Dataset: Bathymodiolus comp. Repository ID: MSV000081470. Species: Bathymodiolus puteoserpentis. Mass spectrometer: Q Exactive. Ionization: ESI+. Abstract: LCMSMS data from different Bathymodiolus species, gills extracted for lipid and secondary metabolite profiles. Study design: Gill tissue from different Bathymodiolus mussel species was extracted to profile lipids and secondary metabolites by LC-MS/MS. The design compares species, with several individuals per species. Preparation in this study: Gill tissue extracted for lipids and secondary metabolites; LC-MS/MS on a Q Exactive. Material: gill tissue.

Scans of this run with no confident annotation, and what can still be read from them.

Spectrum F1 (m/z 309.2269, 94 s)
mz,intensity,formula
57.0342,92,C3H5O+
59.0499,999,C3H7O+
67.0939,41,
70.0658,65,
72.0814,23,
84.0813,56,
86.0969,51,
88.0400,22,
116.0708,32,
117.0913,167,C6H13O2+
118.0868,27,
127.0325,59,
129.1023,43,
187.1192,53,
188.1224,48,
202.0649,25,
220.1182,85,
229.9814,134,
252.9453,30,
263.0480,81,
271.0270,38,
285.9223,37,
Identity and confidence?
Tentatively PPG (5), CC(O)COC(C)COC(C)COC(C)COC(C)CO or a related isomer (C15H32O6, [M+H]+). This scan alone may not settle the call. Confidence 0.54.
Structure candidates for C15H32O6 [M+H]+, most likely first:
- PPG (5), CC(O)COC(C)COC(C)COC(C)COC(C)CO: 39%
- CC(O)COC(C)COCC(C)OCC(C)OCC(C)O: 4%
- other: 57%

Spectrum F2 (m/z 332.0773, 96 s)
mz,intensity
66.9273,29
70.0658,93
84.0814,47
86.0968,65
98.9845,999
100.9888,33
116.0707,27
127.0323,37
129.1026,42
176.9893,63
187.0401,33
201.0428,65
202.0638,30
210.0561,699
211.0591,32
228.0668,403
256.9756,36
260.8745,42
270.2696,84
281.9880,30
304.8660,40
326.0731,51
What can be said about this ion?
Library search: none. No confident formula. Small ions: 86.0968 C5H12N+, 70.0658 C4H8N+.

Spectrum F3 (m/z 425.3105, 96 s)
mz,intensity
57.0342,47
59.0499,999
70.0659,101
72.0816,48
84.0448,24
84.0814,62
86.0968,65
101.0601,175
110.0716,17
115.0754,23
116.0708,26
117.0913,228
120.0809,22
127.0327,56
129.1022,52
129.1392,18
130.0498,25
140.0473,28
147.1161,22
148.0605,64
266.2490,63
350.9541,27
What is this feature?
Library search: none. No confident formula. Small ions: 129.1022 C6H13N2O+, 117.0913 C6H13O2+, 101.0601 C5H9O2+, 86.0968 C5H12N+, 84.0814 C5H10N+, 70.0659 C4H8N+.

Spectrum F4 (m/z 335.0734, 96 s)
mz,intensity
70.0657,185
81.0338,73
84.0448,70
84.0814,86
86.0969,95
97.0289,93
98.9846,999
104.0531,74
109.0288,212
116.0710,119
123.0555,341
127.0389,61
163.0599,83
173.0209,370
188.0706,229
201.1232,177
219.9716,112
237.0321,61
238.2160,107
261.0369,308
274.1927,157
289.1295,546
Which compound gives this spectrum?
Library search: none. No confident formula. Losses from the precursor: C6H10O5 to 173.0209. Small ions: 127.0389 C6H7O3+, 123.0555 C6H7N2O+, 116.0710 C5H10NO2+, 109.0288 C6H5O2+, 97.0289 C5H5O2+, 86.0969 C5H12N+, 84.0814 C5H10N+, 84.0448 C4H6NO+, 81.0338 C5H5O+, 70.0657 C4H8N+. Often a marker: 70.0657 (proline immonium); isomers are possible.

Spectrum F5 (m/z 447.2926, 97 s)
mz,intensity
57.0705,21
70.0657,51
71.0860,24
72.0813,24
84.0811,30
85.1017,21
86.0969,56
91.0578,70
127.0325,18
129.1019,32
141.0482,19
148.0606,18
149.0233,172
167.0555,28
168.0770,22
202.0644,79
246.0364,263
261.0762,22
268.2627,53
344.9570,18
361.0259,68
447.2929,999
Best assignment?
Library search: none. No confident formula. Small ions: 168.0770 C7H10N3O2+, 86.0969 C5H12N+, 85.1017 C6H13+, 84.0811 C5H10N+, 72.0813 C4H10N+, 71.0860 C5H11+, 70.0657 C4H8N+, 57.0705 C4H9+. Often a marker: 86.0969 (leucine or isoleucine immonium), 70.0657 (proline immonium); isomers are possible.

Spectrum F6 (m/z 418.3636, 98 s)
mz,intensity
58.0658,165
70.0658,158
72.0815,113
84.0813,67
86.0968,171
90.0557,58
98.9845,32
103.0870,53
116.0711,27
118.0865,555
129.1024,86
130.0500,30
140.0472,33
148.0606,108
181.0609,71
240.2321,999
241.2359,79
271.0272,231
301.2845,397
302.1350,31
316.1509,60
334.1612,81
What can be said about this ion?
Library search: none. No confident formula. Small ions: 129.1024 C6H13N2O+, 118.0865 C5H12NO2+, 103.0870 C4H11N2O+, 90.0557 C3H8NO2+, 86.0968 C5H12N+, 84.0813 C5H10N+, 72.0815 C4H10N+, 70.0658 C4H8N+, 58.0658 C3H8N+. Often a marker: 70.0658 (proline immonium); isomers are possible.

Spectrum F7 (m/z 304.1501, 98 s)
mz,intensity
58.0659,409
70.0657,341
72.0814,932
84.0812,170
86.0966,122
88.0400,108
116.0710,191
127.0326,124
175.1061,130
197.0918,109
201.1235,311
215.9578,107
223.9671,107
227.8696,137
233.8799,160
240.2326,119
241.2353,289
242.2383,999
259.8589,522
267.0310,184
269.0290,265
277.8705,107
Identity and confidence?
Tentative composition C12H22N3O6+. Much of the strong signal is not assigned to this ion.

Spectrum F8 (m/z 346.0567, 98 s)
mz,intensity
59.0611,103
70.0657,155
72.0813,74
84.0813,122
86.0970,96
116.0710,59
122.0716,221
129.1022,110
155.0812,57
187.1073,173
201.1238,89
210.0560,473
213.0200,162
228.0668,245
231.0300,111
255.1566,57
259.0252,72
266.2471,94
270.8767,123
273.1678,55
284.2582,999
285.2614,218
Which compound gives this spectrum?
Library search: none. No confident formula. Small ions: 129.1022 C6H13N2O+, 122.0716 C6H8N3+, 116.0710 C5H10NO2+, 86.0970 C5H12N+, 84.0813 C5H10N+, 72.0813 C4H10N+, 70.0657 C4H8N+. Often a marker: 70.0657 (proline immonium); isomers are possible.
